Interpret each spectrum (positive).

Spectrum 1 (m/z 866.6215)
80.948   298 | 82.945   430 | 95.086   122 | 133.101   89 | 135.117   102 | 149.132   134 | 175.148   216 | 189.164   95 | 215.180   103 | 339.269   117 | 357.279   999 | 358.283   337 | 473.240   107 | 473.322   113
By mass alone: 149.132 C11H17+, 135.117 C10H15+, 133.101 C10H13+, 95.086 C7H11+. Eluted at 5.0 min.

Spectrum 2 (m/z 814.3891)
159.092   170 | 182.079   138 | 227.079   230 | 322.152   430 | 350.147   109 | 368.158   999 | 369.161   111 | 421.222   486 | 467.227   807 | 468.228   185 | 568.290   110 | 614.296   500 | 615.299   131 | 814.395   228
Ion C44H53N7NaO7+, likely [M+Na]+ of C44H53N7O7; structure open. Eluted at 4.9 min.
Peak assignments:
m/z 814.395 C44H53N7NaO7+ (precursor)
m/z 227.079 C11H12N2NaO2+
m/z 159.092 C10H11N2+

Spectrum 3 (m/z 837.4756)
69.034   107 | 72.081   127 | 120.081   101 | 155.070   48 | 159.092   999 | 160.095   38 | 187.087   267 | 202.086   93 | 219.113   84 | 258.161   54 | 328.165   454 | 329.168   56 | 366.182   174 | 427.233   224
By mass alone: 159.092 C10H11N2+, 72.081 C4H10N+, 69.034 C4H5O+. Often a marker: 159.092 (tryptophan immonium); isomers are possible. Eluted at 4.9 min.

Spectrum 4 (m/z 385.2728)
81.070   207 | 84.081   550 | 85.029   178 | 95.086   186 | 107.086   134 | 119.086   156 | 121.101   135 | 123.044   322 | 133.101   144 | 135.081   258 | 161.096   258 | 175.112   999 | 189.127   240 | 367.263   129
Losses from the precursor: H2O to 367.263. By mass alone: 133.101 C10H13+, 121.101 C9H13+, 119.086 C9H11+, 107.086 C8H11+, 95.086 C7H11+, 85.029 C4H5O2+, 84.081 C5H10N+, 81.070 C6H9+. Often a marker: 84.081 (lysine or pipecolate immonium); isomers are possible. Eluted at 5.1 min.

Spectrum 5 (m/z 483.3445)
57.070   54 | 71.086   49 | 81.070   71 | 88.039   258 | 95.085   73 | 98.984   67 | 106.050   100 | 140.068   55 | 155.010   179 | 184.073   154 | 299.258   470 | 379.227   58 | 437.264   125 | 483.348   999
By mass alone: 106.050 C3H8NO3+, 95.085 C7H11+, 88.039 C3H6NO2+, 81.070 C6H9+, 71.086 C5H11+, 57.070 C4H9+. Eluted at 5.0 min.

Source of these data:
Source: Mus musculus
Acquired on: QExactive
Material: feces
Time: 2 weeks
Strain: DBA/2J
Data set: Mouse Paroxetine administration
Keywords: fecal metabolome, paroxetine, mouse
MassIVE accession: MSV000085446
